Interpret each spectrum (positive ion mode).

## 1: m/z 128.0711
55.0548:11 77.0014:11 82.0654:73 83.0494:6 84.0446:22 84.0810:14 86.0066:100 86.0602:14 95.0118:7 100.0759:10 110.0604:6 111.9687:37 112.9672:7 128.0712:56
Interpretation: Ion formula probably C6H10NO2+. Another ion of the same compound would help confirm this. Elutes at 0.0 min.

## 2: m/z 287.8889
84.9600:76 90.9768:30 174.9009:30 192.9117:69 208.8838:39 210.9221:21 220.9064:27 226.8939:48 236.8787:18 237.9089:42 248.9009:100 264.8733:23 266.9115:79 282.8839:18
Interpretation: Reads as inorganic or metal-containing ion. (p = 0.80). Elutes at 0.1 min.

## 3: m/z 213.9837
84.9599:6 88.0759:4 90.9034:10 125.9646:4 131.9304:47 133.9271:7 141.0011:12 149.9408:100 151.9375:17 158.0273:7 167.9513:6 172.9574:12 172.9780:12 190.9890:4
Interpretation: Reads as inorganic or metal-containing ion. (p = 0.80). Elutes at 0.1 min.

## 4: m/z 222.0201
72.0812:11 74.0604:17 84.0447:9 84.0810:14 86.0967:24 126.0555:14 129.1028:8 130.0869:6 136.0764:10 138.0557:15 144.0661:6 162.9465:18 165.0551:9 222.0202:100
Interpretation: Ion formula probably C5H13KNO4S+. Elutes at 0.3 min.

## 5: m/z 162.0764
56.0501:12[C3H6N+] 70.0656:17[C4H8N+ (C2H4O4 lost)] 84.0447:100[C4H6NO+ (C2H6O3 lost)] 84.9600:25 85.0287:8[C4H5O2+ (C2H7NO2 lost)] 98.0603:11[C5H8NO+ (CH2O2 + H2O lost)] 100.0246:19 102.0553:11[C4H8NO2+ (C2H4O2 lost)] 102.0917:9 116.0711:68[C5H10NO2+ (CH2O2 lost)] 130.0505:30[C5H8NO3+ (CH4O lost)] 144.0661:7[C6H10NO3+ (H2O lost)] 145.0501:10[C6H9O4+ (NH3 lost)] 162.0764:10[C6H12NO4+ (precursor)]
Interpretation: Likely Glutamic acid gamma methyl ester, COC(=O)CCC(N)C(=O)O (C6H11NO4, [M+H]+). Class: Carboxylic acids and derivatives. (p = 0.81). Elutes at 0.3 min.
Ranked candidates for C6H11NO4 [M+H]+: Glutamic acid gamma methyl ester, COC(=O)CCC(N)C(=O)O (0.81); something else (0.19)

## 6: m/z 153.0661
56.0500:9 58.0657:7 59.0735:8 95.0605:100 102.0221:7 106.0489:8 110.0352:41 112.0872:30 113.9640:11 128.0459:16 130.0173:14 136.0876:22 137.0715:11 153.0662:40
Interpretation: Likely N1-Methyl-2-pyridone-5-carboxamide, Cn1cc(C(N)=O)ccc1=O (C7H8N2O2, [M+H]+). Elutes at 0.4 min.

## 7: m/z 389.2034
72.0811:10[C4H10N+] 84.0446:10[C4H6NO+] 84.0810:10[C5H10N+] 86.0966:63[C5H12N+] 102.0552:9[C4H8NO2+] 110.0716:10[C5H8N3+] 120.0812:100[C8H10N+] 121.0845:9 129.1027:7[C6H13N2O+] 148.0609:10[C5H10NO4+] 166.0867:77[C9H12NO2+] 167.0899:8 215.1394:16[C10H19N2O3+] 243.1343:10[C11H19N2O4+]
Interpretation: Tentatively Leu-Glu-Gln, CC(C)CC(N)C(=O)NC(CCC(=O)O)C(=O)NC(CCC(N)=O)C(=O)O or a related isomer (C16H28N4O7, [M+H]+). Class: Polypeptides. (p = 0.51). Elutes at 0.5 min.

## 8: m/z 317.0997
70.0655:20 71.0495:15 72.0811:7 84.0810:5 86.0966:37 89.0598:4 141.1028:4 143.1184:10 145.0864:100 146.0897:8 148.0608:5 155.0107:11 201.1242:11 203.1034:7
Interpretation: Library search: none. No confident formula. Low-mass fragments fit 145.0864 C7H13O3+, 143.1184 C7H15N2O+, 86.0966 C5H12N+, 72.0811 C4H10N+, 71.0495 C4H7O+, 70.0655 C4H8N+. Commonly read as 86.0966 (leucine or isoleucine immonium), 70.0655 (proline immonium), though other structures fit. Elutes at 0.6 min.

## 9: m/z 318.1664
70.0655:20[C4H8N+] 72.0811:15[C4H10N+] 84.0810:17[C5H10N+] 86.0966:100[C5H12N+] 116.0710:31[C5H10NO2+] 132.1024:18[C6H14NO2+] 141.0664:19[C6H9N2O2+] 143.0820:20[C6H11N2O2+] 159.0766:17[C6H11N2O3+] 161.0923:21[C6H13N2O3+] 189.0876:22[C7H13N2O4+] 201.1242:62[C9H17N2O3+] 211.0871:13 301.1186:17
Interpretation: Likely formula C13H23N3O6 ([M+H]+, ion C13H24N3O6+). (p = 0.73). Elutes at 0.7 min.
Ranked candidates for C13H23N3O6 [M+H]+: Leu-Asp-Ala, CC(C)CC(N)C(=O)NC(CC(=O)O)C(=O)NC(C)C(=O)O (0.21); Gly-Glu-Leu, CC(C)CC(NC(=O)C(CCC(=O)O)NC(=O)CN)C(=O)O (0.08); Ala-Asp-Ile, CCC(C)C(NC(=O)C(CC(=O)O)NC(=O)C(C)N)C(=O)O (0.07); Ala-Asp-Leu, CC(C)CC(NC(=O)C(CC(=O)O)NC(=O)C(C)N)C(=O)O (0.06); something else (0.58)

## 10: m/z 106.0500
53.0392:1 58.0656:1 59.0690:2 60.0449:100[C2H6NO+ (CH2O2 lost)] 61.0483:2 63.0069:1 70.0292:1 79.0545:11 87.0042:8 88.0395:16[C3H6NO2+ (H2O lost)] 89.0422:1 91.0543:2 95.0492:1 106.0503:4[C3H8NO3+ (precursor)]
Interpretation: Likely SERINE, NC(CO)C(=O)O (C3H7NO3, [M+H]+). Class: Carboxylic acids and derivatives. (p = 0.85). Elutes at 1.0 min.
Ranked candidates for C3H7NO3 [M+H]+: SERINE, NC(CO)C(=O)O (0.85); something else (0.15)

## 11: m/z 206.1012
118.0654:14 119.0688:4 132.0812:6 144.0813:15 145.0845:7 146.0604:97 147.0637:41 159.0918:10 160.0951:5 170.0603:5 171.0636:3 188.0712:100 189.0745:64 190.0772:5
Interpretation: Likely Tryptophan, NC(Cc1c[nH]c2ccccc12)C(=O)O (C11H12N2O2, [M+H]+). What was isolated is the M+1 isotope of that ion. (p = 0.77). Elutes at 1.0 min.

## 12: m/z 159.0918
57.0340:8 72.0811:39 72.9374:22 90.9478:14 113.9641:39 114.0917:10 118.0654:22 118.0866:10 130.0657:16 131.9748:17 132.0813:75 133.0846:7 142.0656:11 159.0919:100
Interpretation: Ion formula C10H11N2+; adduct and structure open. Elutes at 1.0 min.

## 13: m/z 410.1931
70.0655:8[C4H8N+] 72.0811:100[C4H10N+] 84.0446:9[C4H6NO+] 84.0810:8[C5H10N+] 86.0966:17[C5H12N+] 102.0552:20[C4H8NO2+] 136.0763:17[C8H10NO+] 165.0549:6[C9H9O3+] 182.0818:15[C9H12NO3+] 201.1242:57[C9H17N2O3+] 229.1186:35[C10H17N2O4+] 247.1080:9[C13H15N2O3+] 265.1549:11[C14H21N2O3+] 293.1136:12[C14H17N2O5+]
Interpretation: Tentatively Glu-Val-Tyr, CC(C)C(NC(=O)C(N)CCC(=O)O)C(=O)NC(Cc1ccc(O)cc1)C(=O)O or a related isomer (C19H27N3O7, [M+H]+). (p = 0.52). Elutes at 1.4 min.
Ranked candidates for C19H27N3O7 [M+H]+: Val-Glu-Tyr, CC(C)C(N)C(=O)NC(CCC(=O)O)C(=O)NC(Cc1ccc(O)cc1)C(=O)O (0.15); Glu-Val-Tyr, CC(C)C(NC(=O)C(N)CCC(=O)O)C(=O)NC(Cc1ccc(O)cc1)C(=O)O (0.09); something else (0.76)

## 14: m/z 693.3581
70.0655:27[C4H8N+] 72.0811:41[C4H10N+] 74.0604:21[C3H8NO+] 110.0716:38[C5H8N3+] 126.0554:14[C6H8NO2+] 136.0763:12[C8H10NO+] 156.0770:100[C6H10N3O2+] 207.1135:12[C11H15N2O2+] 209.0926:19[C10H13N2O3+] 227.1029:25[C10H15N2O4+] 235.1190:30 253.1298:31 350.1827:75 351.1860:14
Interpretation: Ion formula probably C31H49N8O10+. (p = 0.82). Elutes at 1.6 min.

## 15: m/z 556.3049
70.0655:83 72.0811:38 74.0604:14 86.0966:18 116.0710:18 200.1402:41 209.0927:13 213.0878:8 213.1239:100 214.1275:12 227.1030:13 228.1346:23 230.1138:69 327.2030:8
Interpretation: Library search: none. No confident formula. Low-mass fragments fit 116.0710 C5H10NO2+, 86.0966 C5H12N+, 74.0604 C3H8NO+, 72.0811 C4H10N+, 70.0655 C4H8N+. Commonly read as 86.0966 (leucine or isoleucine immonium), 70.0655 (proline immonium), though other structures fit. Elutes at 1.8 min.

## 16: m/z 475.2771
70.0655:11[C4H8N+] 72.0811:23[C4H10N+] 74.0603:7[C3H8NO+] 84.0810:7[C5H10N+] 86.0966:100[C5H12N+] 87.0999:6 101.0712:10[C4H9N2O+] 110.0715:5[C5H8N3+] 143.1183:5[C7H15N2O+] 148.0609:14[C5H10NO4+] 187.1447:66[C9H19N2O2+] 188.1481:7 215.1393:32[C10H19N2O3+] 261.1448:37[C11H21N2O5+]
Interpretation: Likely formula C21H38N4O8 ([M+H]+, ion C21H39N4O8+). (p = 0.89). Elutes at 1.8 min.

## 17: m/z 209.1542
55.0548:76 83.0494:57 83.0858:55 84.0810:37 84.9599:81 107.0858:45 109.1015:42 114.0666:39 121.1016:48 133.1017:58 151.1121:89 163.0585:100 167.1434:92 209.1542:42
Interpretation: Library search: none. No confident formula. Precursor loses C2H2O to 167.1434. Low-mass fragments fit 167.1434 C11H19O+, 151.1121 C10H15O+, 133.1017 C10H13+, 121.1016 C9H13+, 109.1015 C8H13+, 107.0858 C8H11+, 83.0858 C6H11+, 83.0494 C5H7O+, 55.0548 C4H7+. Elutes at 1.8 min.

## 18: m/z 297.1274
56.0500:40[C3H6N+] 61.0111:12[C2H5S+] 70.0655:16[C4H8N+] 72.0811:12[C4H10N+] 84.0810:24[C5H10N+] 86.0966:33[C5H12N+] 104.0531:100[C4H10NS+] 110.0716:20 120.0812:26[C8H10N+] 136.0624:12 166.0867:13[C9H12NO2+] 216.1387:9[C14H18NO+ (H3NO2S lost)] 218.1543:91[C14H20NO+ (HNO2S lost)] 282.0798:20
Interpretation: Tentatively H-Met-Phe-OH, CSCCC(N)C(=O)NC(Cc1ccccc1)C(=O)O or a related isomer (C14H20N2O3S, [M+H]+). Class: Carboxylic acids and derivatives. (p = 0.61). Elutes at 2.0 min.
Ranked candidates for C14H20N2O3S [M+H]+: H-Met-Phe-OH, CSCCC(N)C(=O)NC(Cc1ccccc1)C(=O)O (0.61); something else (0.39)

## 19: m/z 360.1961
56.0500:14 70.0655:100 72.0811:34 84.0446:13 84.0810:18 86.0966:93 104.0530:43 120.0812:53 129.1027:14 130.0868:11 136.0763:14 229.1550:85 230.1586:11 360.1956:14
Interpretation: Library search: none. Ranked ion formulas (unconfirmed): C16H30N3O4S+ 0.38. Low-mass fragments fit 136.0763 C8H10NO+, 130.0868 C6H12NO2+, 129.1027 C6H13N2O+, 120.0812 C8H10N+, 86.0966 C5H12N+, 84.0810 C5H10N+, 84.0446 C4H6NO+, 72.0811 C4H10N+, 70.0655 C4H8N+, 56.0500 C3H6N+. Commonly read as 120.0812 (phenylalanine immonium), 86.0966 (leucine or isoleucine immonium), 84.0810 (lysine or pipecolate immonium), though other structures fit. Elutes at 2.1 min.

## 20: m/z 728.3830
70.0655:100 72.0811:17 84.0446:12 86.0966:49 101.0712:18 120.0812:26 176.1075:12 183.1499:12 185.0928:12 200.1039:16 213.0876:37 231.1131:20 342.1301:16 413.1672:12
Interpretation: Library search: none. No confident formula. Low-mass fragments fit 120.0812 C8H10N+, 101.0712 C4H9N2O+, 86.0966 C5H12N+, 84.0446 C4H6NO+, 72.0811 C4H10N+, 70.0655 C4H8N+. Commonly read as 120.0812 (phenylalanine immonium), 86.0966 (leucine or isoleucine immonium), 70.0655 (proline immonium), though other structures fit. Elutes at 2.2 min.

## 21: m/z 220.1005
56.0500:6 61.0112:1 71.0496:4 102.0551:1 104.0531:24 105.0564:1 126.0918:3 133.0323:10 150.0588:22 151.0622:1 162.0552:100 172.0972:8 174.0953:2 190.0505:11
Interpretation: Ion formula C9H18NO3S+; adduct and structure open. Some main peaks are unassigned, so the spectrum may be mixed. Elutes at 2.3 min.

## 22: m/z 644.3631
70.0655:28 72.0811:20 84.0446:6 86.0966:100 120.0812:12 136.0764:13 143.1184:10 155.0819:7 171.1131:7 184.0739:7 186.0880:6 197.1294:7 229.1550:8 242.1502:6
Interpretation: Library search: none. No confident formula. Low-mass fragments fit 171.1131 C8H15N2O2+, 155.0819 C7H11N2O2+, 143.1184 C7H15N2O+, 136.0764 C8H10NO+, 120.0812 C8H10N+, 86.0966 C5H12N+, 84.0446 C4H6NO+, 72.0811 C4H10N+, 70.0655 C4H8N+. Commonly read as 70.0655 (proline immonium), though other structures fit. Elutes at 2.5 min.

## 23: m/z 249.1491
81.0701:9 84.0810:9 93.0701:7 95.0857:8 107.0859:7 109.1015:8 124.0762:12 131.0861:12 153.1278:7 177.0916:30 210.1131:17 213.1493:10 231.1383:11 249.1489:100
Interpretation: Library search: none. No confident formula. Precursor loses H2O to 231.1383. Low-mass fragments fit 153.1278 C10H17O+, 131.0861 C10H11+, 109.1015 C8H13+, 107.0859 C8H11+, 95.0857 C7H11+, 93.0701 C7H9+, 84.0810 C5H10N+, 81.0701 C6H9+. Commonly read as 84.0810 (lysine or pipecolate immonium), though other structures fit. Elutes at 2.6 min.

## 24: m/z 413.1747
70.0655:53[C4H8N+] 72.0811:63[C4H10N+] 86.0966:100[C5H12N+] 107.0494:22[C7H7O+] 110.0716:36 120.0812:62[C8H10N+] 137.0603:16[C8H9O2+] 156.0770:55 206.0817:25[C11H12NO3+] 220.1335:42[C13H18NO2+] 237.1600:27[C13H21N2O2+] 250.1440:31[C14H20NO3+] 267.1707:22[C14H23N2O3+] 283.1114:21[C13H19N2O3S+]
Interpretation: Likely formula C19H28N2O6S ([M+H]+, ion C19H29N2O6S+). This scan alone may not settle the call. (p = 0.90). Elutes at 2.7 min.
Ranked candidates for C19H28N2O6S [M+H]+: CC(C)(CO)C(O)C(=O)NCCC(=O)NCCSC(=O)Cc1ccc(O)cc1 (in silico) (0.14); something else (0.86)

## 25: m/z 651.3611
70.0655:29[C4H8N+] 86.0966:100[C5H12N+] 116.0710:43[C5H10NO2+] 120.0812:43[C8H10N+] 166.0866:31[C9H12NO2+] 212.1287:30[C11H18NO3+] 264.1233:51[C14H18NO4+] 311.1758:66[C19H23N2O2+] 337.1187:51[C19H17N2O4+] 339.1703:29[C20H23N2O3+] 341.1863:75[C20H25N2O3+] 359.1969:55[C20H27N2O4+] 369.1811:35[C21H25N2O4+] 387.1918:24[C21H27N2O5+]
Interpretation: Ion formula probably C32H51N4O10+. (p = 0.64). Elutes at 2.8 min.

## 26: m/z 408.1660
70.0655:8 81.0702:5[C6H9+] 84.0810:4 86.0967:9 95.0857:5[C7H11+] 107.0858:4[C8H11+] 120.0812:6 271.0965:6[C16H15O4+] 281.0813:9[C17H13O4+] 313.1076:50[C18H17O5+ (C2H9NO3 lost)] 314.1109:10 355.1182:100[C20H19O6+ (2 H2O + NH3 lost)] 356.1216:25 373.1288:15[C20H21O7+ (H2O + NH3 lost)]
Interpretation: Likely formula C20H22O8 ([M+NH4]+, ion C20H26NO8+). (p = 0.72). Elutes at 3.0 min.
Ranked candidates for C20H22O8 [M+NH4]+: COc1cc(CCC(=O)O)cc(-c2cc(CCC(=O)O)cc(OC)c2O)c1O (0.43); COc1ccc(-c2c(C(=O)O)cc(OC)c(OC)c2OC)c(CCC(=O)O)c1 (0.05); something else (0.52)

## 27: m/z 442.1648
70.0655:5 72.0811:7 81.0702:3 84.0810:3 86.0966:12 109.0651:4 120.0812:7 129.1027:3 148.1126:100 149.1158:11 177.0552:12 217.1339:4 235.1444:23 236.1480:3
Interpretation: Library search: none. Ranked ion formulas (unconfirmed): C19H28N3O7S+ 0.55. If right, neutral C19H27N3O7S, [M+H]+. Under C19H28N3O7S+: assigned ions: 235.1444 C13H19N2O2+, 217.1339 C13H17N2O+, 177.0552 C10H9O3+, 148.1126 C10H14N+, 120.0812 C8H10N+, 86.0966 C5H12N+, 72.0811 C4H10N+, 70.0655 C4H8N+. Elutes at 3.0 min.

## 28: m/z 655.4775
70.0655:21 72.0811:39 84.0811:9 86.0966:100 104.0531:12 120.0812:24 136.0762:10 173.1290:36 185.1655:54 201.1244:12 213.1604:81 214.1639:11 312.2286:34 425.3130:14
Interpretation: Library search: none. Ranked ion formulas (unconfirmed): C33H63N6O7+ 0.54. If right, neutral C33H62N6O7, [M+H]+. Under C33H63N6O7+: assigned ions: 425.3130 C22H41N4O4+, 312.2286 C16H30N3O3+, 213.1604 C11H21N2O2+, 201.1244 C9H17N2O3+, 185.1655 C10H21N2O+, 173.1290 C8H17N2O2+, 136.0762 C8H10NO+, 120.0812 C8H10N+, 86.0966 C5H12N+, 84.0811 C5H10N+, 72.0811 C4H10N+, 70.0655 C4H8N+. Elutes at 3.3 min.

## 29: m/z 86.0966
53.0028:10 56.0500:5[C3H6N+ (C2H6 lost)] 57.0578:15 58.0656:17[C3H8N+ (C2H4 lost)] 60.0448:4 68.0499:7 69.0338:13 69.0703:62[C5H9+ (NH3 lost)] 70.0291:4 70.0655:32[C4H8N+ (CH4 lost)] 70.0736:5 71.0132:4 71.0494:2 86.0966:100[C5H12N+ (precursor)]
Interpretation: Likely formula C5H11N ([M+H]+, ion C5H12N+). (p = 0.84). Elutes at 3.3 min.
Ranked candidates for C5H11N [M+H]+: Piperidine, C1CCNCC1 (0.33); pentan-2-imine, CCCC(C)=N (0.09); something else (0.58)

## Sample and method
Species: Mus musculus
Mass spectrometer: Q Exactive
Material: feces
Dataset: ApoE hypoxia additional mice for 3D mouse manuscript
